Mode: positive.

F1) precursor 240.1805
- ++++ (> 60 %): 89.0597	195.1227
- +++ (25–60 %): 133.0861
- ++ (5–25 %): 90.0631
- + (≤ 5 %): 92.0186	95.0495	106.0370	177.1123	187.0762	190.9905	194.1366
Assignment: Mass differences fit C2H7N to 195.1227. Assigned ions: 195.1227 C8H19O5+, 177.1123 C8H17O4+, 89.0597 C4H9O2+. Likely 3,6,9,12-Tetraoxatetradecan-1-ol, CCOCCOCCOCCOCCO (C10H22O5, [M+NH4]+). Likely class: Organooxygen compounds. Estimated probability 0.72. Elutes at 0.4 min.
Candidates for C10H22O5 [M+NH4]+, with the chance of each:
  3,6,9,12-Tetraoxatetradecan-1-ol, CCOCCOCCOCCOCCO 0.72
  other 0.28

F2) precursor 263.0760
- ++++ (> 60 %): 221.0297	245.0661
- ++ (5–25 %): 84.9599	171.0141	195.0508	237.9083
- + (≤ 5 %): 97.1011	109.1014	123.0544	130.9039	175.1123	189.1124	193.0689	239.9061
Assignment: Mass differences fit H2O to 245.0661, C3H6 to 221.0297. Candidate ion formulas, none certain: C10H15O8+, score 0.93. Top candidate: [M+H]+ of C10H14O8. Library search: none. Elutes at 1.3 min.

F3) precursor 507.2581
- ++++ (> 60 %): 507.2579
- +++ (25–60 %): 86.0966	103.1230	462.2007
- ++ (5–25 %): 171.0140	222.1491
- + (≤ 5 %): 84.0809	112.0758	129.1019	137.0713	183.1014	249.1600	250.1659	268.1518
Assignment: Mass differences fit C2H7N to 462.2007. Fragments: 462.2007 C26H28N3O5+, 222.1491 C13H20NO2+, 183.1014 C10H15O3+, 171.0140 C4H3N4O4+, 103.1230 C5H15N2+, 86.0966 C5H12N+. Best ion formula, uncertain: C28H35N4O5+. Estimated probability 0.51. Elutes at 1.4 min.
Candidates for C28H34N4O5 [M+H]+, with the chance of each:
  CN(C)CCCNC(=O)C1C(C(=O)O)C2Cn3c(ccc(-c4ccccc4)c3=O)C1N2C(=O)CC1CC1 (in silico) 0.13
  other 0.87

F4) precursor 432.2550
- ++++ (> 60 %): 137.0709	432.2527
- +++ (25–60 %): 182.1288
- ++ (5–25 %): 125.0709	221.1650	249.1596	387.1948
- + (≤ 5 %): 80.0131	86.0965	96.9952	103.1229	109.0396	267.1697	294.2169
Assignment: Mass differences fit C2H7N to 387.1948. Fragments with one fitting formula: 86.0965 C5H12N+. No formula scored well. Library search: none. Elutes at 1.4 min.

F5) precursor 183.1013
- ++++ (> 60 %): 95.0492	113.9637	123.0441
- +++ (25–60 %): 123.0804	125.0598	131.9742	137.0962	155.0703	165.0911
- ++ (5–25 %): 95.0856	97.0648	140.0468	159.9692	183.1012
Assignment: Mass differences fit H2O to 165.0911, C2H4 to 155.0703, CH2O2 to 137.0962, C2H4O2 to 123.0804. Peaks explained: 165.0911 C10H13O2+, 155.0703 C8H11O3+, 125.0598 C7H9O2+, 123.0804 C8H11O+, 123.0441 C7H7O2+, 95.0492 C6H7O+. Ion C10H15O3+, likely [M+H]+ of C10H14O3; structure open. Estimated probability 0.78. Elutes at 0.9 min.
Candidates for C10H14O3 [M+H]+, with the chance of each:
  Ramulosin, CC1CC2CCCC(O)=C2C(=O)O1 0.06
  Xylariolide F, Cc1oc(=O)ccc1CCC(C)O 0.05
  other 0.89

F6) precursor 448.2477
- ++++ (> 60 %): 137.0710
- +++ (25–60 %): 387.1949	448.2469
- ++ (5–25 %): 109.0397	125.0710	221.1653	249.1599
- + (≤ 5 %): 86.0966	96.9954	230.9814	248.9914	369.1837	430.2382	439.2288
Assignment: Candidate ion formulas, none certain: C20H38N3O6S+, score 0.28. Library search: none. Elutes at 1.4 min.

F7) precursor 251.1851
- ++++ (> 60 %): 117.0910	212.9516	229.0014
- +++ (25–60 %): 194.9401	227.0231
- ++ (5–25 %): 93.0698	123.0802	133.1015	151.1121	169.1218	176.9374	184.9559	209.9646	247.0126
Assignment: Main product ions: 169.1218 C10H17O2+, 151.1121 C10H15O+, 133.1015 C10H13+, 123.0802 C8H11O+, 117.0910 C6H13O2+, 93.0698 C7H9+. Ion C12H27O5+, likely [M+H]+ of C12H26O5; structure open. Elutes at 1.2 min.

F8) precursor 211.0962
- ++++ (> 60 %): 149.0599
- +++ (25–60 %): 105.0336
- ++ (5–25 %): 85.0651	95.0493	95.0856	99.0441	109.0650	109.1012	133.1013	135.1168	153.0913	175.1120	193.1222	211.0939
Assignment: Fragment formulas: 149.0599 C9H9O2+, 105.0336 C7H5O+. [M+H]+ of C11H14O4; a weak lead is 2-(2-Hydroxyethoxy)ethyl benzoate, O=C(OCCOCCO)c1ccccc1 or something close to it. Likely class: Benzene and substituted derivatives. Estimated probability 0.52. Elutes at 1.1 min.
Candidates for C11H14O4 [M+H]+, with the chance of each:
  2-(2-Hydroxyethoxy)ethyl benzoate, O=C(OCCOCCO)c1ccccc1 0.46
  other 0.54

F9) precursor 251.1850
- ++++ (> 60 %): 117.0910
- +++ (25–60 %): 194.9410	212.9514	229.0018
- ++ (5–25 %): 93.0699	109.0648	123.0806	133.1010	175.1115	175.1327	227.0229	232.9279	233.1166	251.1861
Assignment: Peaks explained: 133.1010 C10H13+, 123.0806 C8H11O+, 117.0910 C6H13O2+, 93.0699 C7H9+. Ion C12H27O5+, likely [M+H]+ of C12H26O5; structure open. Elutes at 0.6 min.

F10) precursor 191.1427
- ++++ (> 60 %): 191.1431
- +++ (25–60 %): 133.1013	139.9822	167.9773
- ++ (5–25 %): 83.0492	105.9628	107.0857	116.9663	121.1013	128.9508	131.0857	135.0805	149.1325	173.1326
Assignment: Mass differences fit H2O to 173.1326, C2H2O to 149.1325, C4H8 to 135.0805. Peaks explained: 173.1326 C13H17+, 133.1013 C10H13+, 107.0857 C8H11+. The ion is C13H19O+. Estimated probability 1.00. Elutes at 1.3 min.

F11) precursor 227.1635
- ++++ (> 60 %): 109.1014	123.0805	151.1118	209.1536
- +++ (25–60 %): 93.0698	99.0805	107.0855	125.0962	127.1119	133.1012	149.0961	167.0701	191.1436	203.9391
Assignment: Mass differences fit H2O to 209.1536, 2 H2O to 191.1436. Fragments: 209.1536 C13H21O2+, 151.1118 C10H15O+, 123.0805 C8H11O+, 109.1014 C8H13+. Ion C13H23O3+, likely [M+H]+ of C13H22O3; structure open. Estimated probability 0.86. Elutes at 0.6 min.

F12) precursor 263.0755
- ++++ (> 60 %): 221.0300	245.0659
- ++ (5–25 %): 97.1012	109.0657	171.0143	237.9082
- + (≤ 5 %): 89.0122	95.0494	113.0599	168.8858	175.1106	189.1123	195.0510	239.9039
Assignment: Mass differences fit H2O to 245.0659, C3H6 to 221.0300. Candidate ion formulas, none certain: C10H15O8+, score 0.89. Top candidate: [M+H]+ of C10H14O8. If C10H15O8+: main product ions: 245.0659 C10H13O7+, 221.0300 C7H9O8+, 171.0143 C3H7O8+. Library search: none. Elutes at 0.4 min.

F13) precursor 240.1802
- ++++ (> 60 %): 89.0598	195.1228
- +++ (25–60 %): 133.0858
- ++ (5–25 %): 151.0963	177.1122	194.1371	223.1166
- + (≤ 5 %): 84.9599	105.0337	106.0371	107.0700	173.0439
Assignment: Mass differences fit C2H7N to 195.1228. Fragments: 195.1228 C8H19O5+, 194.1371 C8H20NO4+, 89.0598 C4H9O2+. Likely 3,6,9,12-Tetraoxatetradecan-1-ol, CCOCCOCCOCCOCCO (C10H22O5, [M+NH4]+). Likely class: Organooxygen compounds. Estimated probability 0.72. Elutes at 1.0 min.
Candidates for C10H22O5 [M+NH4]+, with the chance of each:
  3,6,9,12-Tetraoxatetradecan-1-ol, CCOCCOCCOCCOCCO 0.72
  other 0.28

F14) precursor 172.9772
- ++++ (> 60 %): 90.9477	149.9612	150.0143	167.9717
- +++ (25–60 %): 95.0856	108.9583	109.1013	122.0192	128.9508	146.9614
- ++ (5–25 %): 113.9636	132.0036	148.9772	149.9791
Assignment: Likely inorganic or metal-containing ion. Estimated probability 0.80. Elutes at 0.2 min.

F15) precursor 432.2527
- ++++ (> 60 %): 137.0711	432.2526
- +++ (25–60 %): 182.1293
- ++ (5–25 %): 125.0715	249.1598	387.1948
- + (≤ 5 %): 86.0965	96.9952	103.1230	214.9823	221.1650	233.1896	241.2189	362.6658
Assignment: Mass differences fit C2H7N to 387.1948. Candidate ion formulas, none certain: C20H38N3O5S+, score 0.14. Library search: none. Elutes at 0.7 min.

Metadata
This injection: blank or medium control
